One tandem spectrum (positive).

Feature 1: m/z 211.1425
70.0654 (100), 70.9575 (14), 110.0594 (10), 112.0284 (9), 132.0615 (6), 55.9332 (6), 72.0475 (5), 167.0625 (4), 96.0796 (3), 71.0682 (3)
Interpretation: Tentatively Cyclo(proline-leucine), CC(C)CC1NC(=O)C2CCCN2C1=O or a related isomer (C11H18N2O2, [M+H]+). tR 1.7 min.
Possible structures for C11H18N2O2 [M+H]+ (probability): 61% Cyclo(proline-leucine), CC(C)CC1NC(=O)C2CCCN2C1=O; 39% none of these

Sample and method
The study covers: Scopulariopsis sp, Beauveria sp.
Acquired on: 6545 Quadrupole Time-of-Flight
Sample: strain: CMB-F518; material: fungal culture extract; extract: ethyl acetate
Project: FISH LIBRARY Lipodepsipeptides
